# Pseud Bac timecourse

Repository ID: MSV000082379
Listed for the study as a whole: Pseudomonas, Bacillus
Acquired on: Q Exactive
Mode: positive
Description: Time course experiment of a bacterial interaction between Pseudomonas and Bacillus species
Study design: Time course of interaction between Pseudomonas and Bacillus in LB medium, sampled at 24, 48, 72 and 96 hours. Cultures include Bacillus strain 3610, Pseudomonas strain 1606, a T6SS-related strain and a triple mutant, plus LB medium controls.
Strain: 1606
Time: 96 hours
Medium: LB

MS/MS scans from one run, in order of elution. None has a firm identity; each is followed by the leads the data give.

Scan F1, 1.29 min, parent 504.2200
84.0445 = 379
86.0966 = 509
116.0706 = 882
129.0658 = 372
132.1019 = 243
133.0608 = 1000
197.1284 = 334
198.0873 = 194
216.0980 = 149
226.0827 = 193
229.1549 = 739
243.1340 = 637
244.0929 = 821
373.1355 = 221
By mass alone: 132.1019 C6H14NO2+, 129.0658 C5H9N2O2+, 116.0706 C5H10NO2+, 86.0966 C5H12N+, 84.0445 C4H6NO+.

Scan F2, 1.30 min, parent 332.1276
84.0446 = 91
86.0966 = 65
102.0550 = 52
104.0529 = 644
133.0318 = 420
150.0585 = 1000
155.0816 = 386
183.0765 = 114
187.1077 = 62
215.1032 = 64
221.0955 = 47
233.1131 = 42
Tentatively Glu-Ala-Met, CSCCC(NC(=O)C(C)NC(=O)C(N)CCC(=O)O)C(=O)O or a related isomer (C13H23N3O6S, [M+H-H2O]+).
Ranked candidates: Glu-Ala-Met, CSCCC(NC(=O)C(C)NC(=O)C(N)CCC(=O)O)C(=O)O as [M+H-H2O]+ (0.29); CSCCC(NC(=O)C(C)NC(=O)C1CCC(=O)N1)C(=O)O as [M+H]+ (in silico) (0.10); none of these (0.61)
Peaks: 84.0446: C4H6NO+; 86.0966: C5H12N+; 102.0550: C4H8NO2+; 104.0529: C4H10NS+; 133.0318: C5H9O2S+; 150.0585: C5H12NO2S+; 155.0816: C7H11N2O2+; 183.0765: C8H11N2O3+; 187.1077: C8H15N2O3+; 215.1032: C9H15N2O4+; 221.0955: C8H17N2O3S+; 233.1131: C9H17N2O5+

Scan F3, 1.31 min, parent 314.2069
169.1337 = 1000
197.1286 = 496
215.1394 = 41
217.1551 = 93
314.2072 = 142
[M+H]+ of C15H27N3O4; probably Pro-Val-Val, CC(C)C(NC(=O)C(NC(=O)C1CCCN1)C(C)C)C(=O)O or a near isomer.
Ranked candidates for C15H27N3O4 [M+H]+: Pro-Val-Val, CC(C)C(NC(=O)C(NC(=O)C1CCCN1)C(C)C)C(=O)O (0.79); none of these (0.21)
Peaks: 169.1337: C9H17N2O+; 197.1286: C10H17N2O2+; 215.1394: C10H19N2O3+; 217.1551: C10H21N2O3+; 314.2072: C15H28N3O4+ (precursor)
